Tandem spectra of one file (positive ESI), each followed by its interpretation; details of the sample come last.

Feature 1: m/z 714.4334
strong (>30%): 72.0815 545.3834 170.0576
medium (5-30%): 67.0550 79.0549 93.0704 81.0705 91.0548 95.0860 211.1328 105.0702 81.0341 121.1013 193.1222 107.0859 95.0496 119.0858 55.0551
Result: Small ions: 121.1013 C9H13+, 119.0858 C9H11+, 107.0859 C8H11+, 105.0702 C8H9+, 95.0496 C6H7O+. Collision energy 27.5.

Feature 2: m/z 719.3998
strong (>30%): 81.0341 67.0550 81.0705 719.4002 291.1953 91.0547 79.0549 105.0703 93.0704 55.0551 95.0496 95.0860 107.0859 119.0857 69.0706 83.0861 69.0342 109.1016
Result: Small ions: 119.0857 C9H11+, 109.1016 C8H13+, 107.0859 C8H11+, 105.0703 C8H9+, 95.0496 C6H7O+. Collision energy 27.5.

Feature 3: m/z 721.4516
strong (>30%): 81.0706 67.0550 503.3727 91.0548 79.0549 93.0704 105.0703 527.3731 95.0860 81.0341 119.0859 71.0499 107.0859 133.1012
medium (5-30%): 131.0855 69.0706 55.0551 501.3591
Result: Ion formula probably C40H65O11+. (p = 0.56). Collision energy 27.5.
Assigned peaks: m/z 55.0551 C4H7+; m/z 67.0550 C5H7+; m/z 69.0706 C5H9+; m/z 71.0499 C4H7O+; m/z 79.0549 C6H7+; m/z 81.0341 C5H5O+; m/z 81.0706 C6H9+; m/z 91.0548 C7H7+; m/z 93.0704 C7H9+; m/z 95.0860 C7H11+; m/z 105.0703 C8H9+; m/z 107.0859 C8H11+; m/z 119.0859 C9H11+; m/z 131.0855 C10H11+; m/z 133.1012 C10H13+; m/z 503.3727 C31H51O5+; m/z 527.3731 C33H51O5+

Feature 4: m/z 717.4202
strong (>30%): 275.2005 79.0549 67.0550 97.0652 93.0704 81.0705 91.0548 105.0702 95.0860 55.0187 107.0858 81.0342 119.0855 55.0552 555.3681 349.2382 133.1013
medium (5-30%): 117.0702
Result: Precursor loses C6H10O5 to 555.3681. Small ions: 133.1013 C10H13+, 119.0855 C9H11+, 117.0702 C9H9+, 107.0858 C8H11+, 105.0702 C8H9+, 97.0652 C6H9O+, 95.0860 C7H11+. Collision energy 27.5.

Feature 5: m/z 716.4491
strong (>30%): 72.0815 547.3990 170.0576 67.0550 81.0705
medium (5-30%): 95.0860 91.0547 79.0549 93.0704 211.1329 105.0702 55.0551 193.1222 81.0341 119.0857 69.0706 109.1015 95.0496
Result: Small ions: 119.0857 C9H11+, 109.1015 C8H13+, 105.0702 C8H9+, 95.0860 C7H11+, 95.0496 C6H7O+. Collision energy 27.5.

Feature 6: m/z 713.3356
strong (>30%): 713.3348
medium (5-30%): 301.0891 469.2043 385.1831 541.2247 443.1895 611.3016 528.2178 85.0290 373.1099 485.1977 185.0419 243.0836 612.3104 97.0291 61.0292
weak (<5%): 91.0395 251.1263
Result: Ion formula probably C33H54NaO15+. (p = 0.63). Collision energy 27.5.
Assigned peaks: m/z 61.0292 C2H5O2+; m/z 85.0290 C4H5O2+; m/z 91.0395 C3H7O3+; m/z 97.0291 C5H5O2+; m/z 185.0419 C6H10NaO5+; m/z 243.0836 C9H16NaO6+; m/z 251.1263 C12H20NaO4+; m/z 301.0891 C11H18NaO8+; m/z 373.1099 C14H22NaO10+; m/z 385.1831 C17H30NaO8+; m/z 443.1895 C19H32NaO10+; m/z 469.2043 C21H34NaO10+; m/z 528.2178 C23H37NaO12+•; m/z 541.2247 C24H38NaO12+; m/z 612.3104 C29H49NaO12+•; m/z 713.3348 C33H54NaO15+ (precursor)

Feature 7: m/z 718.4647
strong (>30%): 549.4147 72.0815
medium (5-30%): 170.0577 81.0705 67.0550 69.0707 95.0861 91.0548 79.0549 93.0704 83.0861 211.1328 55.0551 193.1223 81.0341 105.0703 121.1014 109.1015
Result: Small ions: 121.1014 C9H13+, 109.1015 C8H13+, 105.0703 C8H9+. Collision energy 27.5.

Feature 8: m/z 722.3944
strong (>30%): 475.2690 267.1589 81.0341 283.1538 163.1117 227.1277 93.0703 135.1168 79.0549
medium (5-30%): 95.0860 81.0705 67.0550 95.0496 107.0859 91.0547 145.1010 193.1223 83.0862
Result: Ion formula probably C34H60NO15+. (p = 0.63). Collision energy 27.5.
Assigned peaks: m/z 67.0550 C5H7+; m/z 79.0549 C6H7+; m/z 81.0341 C5H5O+; m/z 81.0705 C6H9+; m/z 83.0862 C6H11+; m/z 91.0547 C7H7+; m/z 93.0703 C7H9+; m/z 95.0496 C6H7O+; m/z 95.0860 C7H11+; m/z 107.0859 C8H11+; m/z 135.1168 C10H15+; m/z 145.1010 C11H13+; m/z 163.1117 C11H15O+; m/z 193.1223 C12H17O2+; m/z 227.1277 C12H19O4+; m/z 267.1589 C15H23O4+; m/z 283.1538 C15H23O5+

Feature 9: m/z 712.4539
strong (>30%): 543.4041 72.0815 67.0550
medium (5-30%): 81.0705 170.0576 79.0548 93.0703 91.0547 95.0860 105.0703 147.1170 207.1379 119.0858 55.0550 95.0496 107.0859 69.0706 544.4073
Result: Small ions: 147.1170 C11H15+, 119.0858 C9H11+, 107.0859 C8H11+, 105.0703 C8H9+, 95.0860 C7H11+, 93.0703 C7H9+. Collision energy 27.5.

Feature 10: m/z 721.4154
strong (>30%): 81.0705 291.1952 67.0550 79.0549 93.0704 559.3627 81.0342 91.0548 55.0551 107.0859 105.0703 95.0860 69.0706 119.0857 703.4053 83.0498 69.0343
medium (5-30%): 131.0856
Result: Ion formula probably C39H61O12+. (p = 0.81). Collision energy 27.5.
Assigned peaks: m/z 55.0551 C4H7+; m/z 67.0550 C5H7+; m/z 69.0343 C4H5O+; m/z 69.0706 C5H9+; m/z 79.0549 C6H7+; m/z 81.0342 C5H5O+; m/z 81.0705 C6H9+; m/z 83.0498 C5H7O+; m/z 91.0548 C7H7+; m/z 93.0704 C7H9+; m/z 95.0860 C7H11+; m/z 105.0703 C8H9+; m/z 107.0859 C8H11+; m/z 119.0857 C9H11+; m/z 131.0856 C10H11+; m/z 291.1952 C18H27O3+; m/z 559.3627 C33H51O7+; m/z 703.4053 C39H59O11+ (loss of H2O)

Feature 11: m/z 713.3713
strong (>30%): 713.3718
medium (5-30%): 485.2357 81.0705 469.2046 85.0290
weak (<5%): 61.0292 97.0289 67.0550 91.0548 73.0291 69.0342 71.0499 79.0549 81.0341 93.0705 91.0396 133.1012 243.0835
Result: Likely formula C34H58O14 ([M+Na]+, ion C34H58NaO14+). (p = 0.75). Collision energy 27.5.
Assigned peaks: m/z 61.0292 C2H5O2+; m/z 67.0550 C5H7+; m/z 69.0342 C4H5O+; m/z 71.0499 C4H7O+; m/z 73.0291 C3H5O2+; m/z 79.0549 C6H7+; m/z 81.0341 C5H5O+; m/z 81.0705 C6H9+; m/z 85.0290 C4H5O2+; m/z 91.0396 C3H7O3+; m/z 91.0548 C7H7+; m/z 93.0705 C7H9+; m/z 97.0289 C5H5O2+; m/z 133.1012 C10H13+; m/z 243.0835 C9H16NaO6+; m/z 469.2046 C21H34NaO10+; m/z 485.2357 C22H38NaO10+; m/z 713.3718 C34H58NaO14+ (precursor)

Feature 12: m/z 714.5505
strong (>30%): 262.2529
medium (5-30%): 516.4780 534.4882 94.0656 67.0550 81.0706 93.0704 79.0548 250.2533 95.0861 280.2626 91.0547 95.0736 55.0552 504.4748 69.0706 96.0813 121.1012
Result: Tentatively the lipid HexCer 34:2;O3 (C40H75NO9, [M+H]+). (p = 0.61). Collision energy 27.5.
Assigned peaks: m/z 55.0552 C4H7+; m/z 67.0550 C5H7+; m/z 69.0706 C5H9+; m/z 79.0548 C6H7+; m/z 81.0706 C6H9+; m/z 91.0547 C7H7+; m/z 93.0704 C7H9+; m/z 94.0656 C6H8N+; m/z 95.0861 C7H11+; m/z 96.0813 C6H10N+; m/z 121.1012 C9H13+; m/z 250.2533 C17H32N+; m/z 262.2529 C18H32N+; m/z 280.2626 C18H34NO+; m/z 516.4780 C34H62NO2+; m/z 534.4882 C34H64NO3+

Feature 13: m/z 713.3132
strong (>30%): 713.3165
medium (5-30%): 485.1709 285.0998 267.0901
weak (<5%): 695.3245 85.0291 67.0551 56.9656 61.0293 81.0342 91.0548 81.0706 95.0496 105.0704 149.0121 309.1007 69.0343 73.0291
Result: Small ions: 95.0496 C6H7O+. Collision energy 27.5.

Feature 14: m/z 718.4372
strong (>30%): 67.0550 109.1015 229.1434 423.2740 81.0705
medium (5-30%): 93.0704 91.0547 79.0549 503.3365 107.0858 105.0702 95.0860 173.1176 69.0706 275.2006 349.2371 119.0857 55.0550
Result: Likely formula C36H60O13 ([M+NH4]+, ion C36H64NO13+). (p = 0.77). Collision energy 27.5.
Assigned peaks: m/z 55.0550 C4H7+; m/z 67.0550 C5H7+; m/z 69.0706 C5H9+; m/z 79.0549 C6H7+; m/z 81.0705 C6H9+; m/z 91.0547 C7H7+; m/z 93.0704 C7H9+; m/z 95.0860 C7H11+; m/z 105.0702 C8H9+; m/z 107.0858 C8H11+; m/z 109.1015 C8H13+; m/z 119.0857 C9H11+; m/z 173.1176 C9H17O3+; m/z 229.1434 C12H21O4+; m/z 275.2006 C18H27O2+; m/z 349.2371 C21H33O4+; m/z 423.2740 C24H39O6+

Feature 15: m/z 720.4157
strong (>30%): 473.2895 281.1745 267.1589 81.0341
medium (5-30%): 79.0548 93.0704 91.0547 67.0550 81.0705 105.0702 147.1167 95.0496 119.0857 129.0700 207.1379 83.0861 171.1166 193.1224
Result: Ion formula probably C35H62NO14+. (p = 0.81). Collision energy 27.5.
Assigned peaks: m/z 67.0550 C5H7+; m/z 79.0548 C6H7+; m/z 81.0341 C5H5O+; m/z 81.0705 C6H9+; m/z 83.0861 C6H11+; m/z 91.0547 C7H7+; m/z 93.0704 C7H9+; m/z 95.0496 C6H7O+; m/z 105.0702 C8H9+; m/z 119.0857 C9H11+; m/z 129.0700 C10H9+; m/z 147.1167 C11H15+; m/z 171.1166 C13H15+; m/z 193.1224 C12H17O2+; m/z 207.1379 C13H19O2+; m/z 267.1589 C15H23O4+; m/z 281.1745 C16H25O4+

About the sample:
Species named by the depositors: Cheniella glauca
Instrument: Q Exactive
Data set: Reference metabolome of Cheniella glauca, several tissues, redundant spectra removed
